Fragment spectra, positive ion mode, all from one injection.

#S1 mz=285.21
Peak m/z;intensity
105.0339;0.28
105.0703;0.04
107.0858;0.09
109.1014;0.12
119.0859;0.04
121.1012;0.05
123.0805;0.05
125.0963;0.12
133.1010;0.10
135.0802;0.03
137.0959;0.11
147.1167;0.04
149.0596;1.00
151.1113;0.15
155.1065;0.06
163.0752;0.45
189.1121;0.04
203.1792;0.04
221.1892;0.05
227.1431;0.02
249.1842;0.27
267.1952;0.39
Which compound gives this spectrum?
Low-mass fragments fit 109.1014 C8H13+, 107.0858 C8H11+. Formula: undetermined. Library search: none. Retention time: 4.5 min.

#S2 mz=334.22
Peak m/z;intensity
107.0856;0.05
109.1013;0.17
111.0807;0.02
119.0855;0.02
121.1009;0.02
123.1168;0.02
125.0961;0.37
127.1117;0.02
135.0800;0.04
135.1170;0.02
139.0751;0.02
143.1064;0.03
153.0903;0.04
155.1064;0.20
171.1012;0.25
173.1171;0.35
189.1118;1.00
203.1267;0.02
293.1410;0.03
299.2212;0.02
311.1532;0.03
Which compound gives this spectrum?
Low-mass fragments fit 125.0961 C8H13O+, 109.1013 C8H13+. Formula: undetermined. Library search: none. Retention time: 4.5 min.

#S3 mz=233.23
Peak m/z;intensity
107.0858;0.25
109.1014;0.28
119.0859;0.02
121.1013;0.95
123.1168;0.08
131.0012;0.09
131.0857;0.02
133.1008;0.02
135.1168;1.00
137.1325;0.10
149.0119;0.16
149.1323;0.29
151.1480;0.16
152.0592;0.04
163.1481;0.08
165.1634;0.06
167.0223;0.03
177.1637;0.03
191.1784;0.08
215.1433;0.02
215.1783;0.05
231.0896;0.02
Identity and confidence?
Formula: undetermined. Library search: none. Retention time: 4.5 min.

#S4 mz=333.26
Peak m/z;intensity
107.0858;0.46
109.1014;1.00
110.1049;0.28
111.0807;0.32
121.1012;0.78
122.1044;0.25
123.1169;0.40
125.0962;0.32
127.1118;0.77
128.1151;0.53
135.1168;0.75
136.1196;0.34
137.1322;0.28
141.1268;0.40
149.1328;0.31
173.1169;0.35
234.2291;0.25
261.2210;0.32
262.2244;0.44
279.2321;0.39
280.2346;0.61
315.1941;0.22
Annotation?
Low-mass fragments fit 149.1328 C11H17+, 137.1322 C10H17+, 135.1168 C10H15+, 127.1118 C8H15O+, 125.0962 C8H13O+, 123.1169 C9H15+, 111.0807 C7H11O+, 109.1014 C8H13+, 107.0858 C8H11+. Formula: undetermined. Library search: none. Retention time: 4.5 min.

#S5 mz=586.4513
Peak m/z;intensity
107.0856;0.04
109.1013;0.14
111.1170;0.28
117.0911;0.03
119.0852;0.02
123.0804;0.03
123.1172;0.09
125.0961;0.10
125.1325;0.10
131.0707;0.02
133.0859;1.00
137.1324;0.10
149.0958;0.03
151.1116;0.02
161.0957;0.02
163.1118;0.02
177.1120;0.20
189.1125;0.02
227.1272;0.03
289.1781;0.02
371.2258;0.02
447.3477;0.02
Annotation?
Low-mass fragments fit 137.1324 C10H17+, 133.0859 C6H13O3+, 125.1325 C9H17+, 125.0961 C8H13O+, 123.1172 C9H15+, 111.1170 C8H15+, 109.1013 C8H13+. Formula: undetermined. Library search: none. Retention time: 4.5 min.

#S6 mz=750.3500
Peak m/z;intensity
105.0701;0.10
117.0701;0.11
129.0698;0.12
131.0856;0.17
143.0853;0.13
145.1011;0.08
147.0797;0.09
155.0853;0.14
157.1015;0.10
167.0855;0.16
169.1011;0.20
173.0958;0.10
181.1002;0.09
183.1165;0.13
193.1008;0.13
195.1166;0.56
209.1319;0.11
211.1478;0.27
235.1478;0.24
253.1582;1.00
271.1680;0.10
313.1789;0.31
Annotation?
Low-mass fragments fit 169.1011 C13H13+, 157.1015 C12H13+, 155.0853 C12H11+, 145.1011 C11H13+, 143.0853 C11H11+, 131.0856 C10H11+, 129.0698 C10H9+, 117.0701 C9H9+, 105.0701 C8H9+. Formula: undetermined. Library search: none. Retention time: 4.5 min.

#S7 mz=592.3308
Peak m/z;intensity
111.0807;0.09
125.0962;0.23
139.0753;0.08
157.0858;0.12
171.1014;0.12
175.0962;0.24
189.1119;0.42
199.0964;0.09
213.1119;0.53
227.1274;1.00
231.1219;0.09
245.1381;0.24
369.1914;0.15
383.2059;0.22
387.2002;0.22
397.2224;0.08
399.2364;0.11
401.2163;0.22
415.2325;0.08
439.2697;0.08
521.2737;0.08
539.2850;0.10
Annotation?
Low-mass fragments fit 125.0962 C8H13O+, 111.0807 C7H11O+. Formula: undetermined. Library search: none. Retention time: 4.5 min.

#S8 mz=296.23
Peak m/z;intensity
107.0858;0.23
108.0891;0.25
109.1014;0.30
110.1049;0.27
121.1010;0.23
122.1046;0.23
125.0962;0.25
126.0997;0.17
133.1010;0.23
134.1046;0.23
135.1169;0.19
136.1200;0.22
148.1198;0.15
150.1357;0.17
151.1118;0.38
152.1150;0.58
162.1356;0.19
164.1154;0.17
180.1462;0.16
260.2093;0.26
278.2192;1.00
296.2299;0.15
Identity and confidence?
Composition C18H31O3+; not identified further. The selected precursor is its M+1 isotope peak. Retention time: 4.5 min.

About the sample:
Instrument: qExactive
Sample metadata: run type: blank; method: C18 reversed phase, positive mode, QExactive, data-dependent MS/MS
Project: Fermentation Festival Samples GNPS
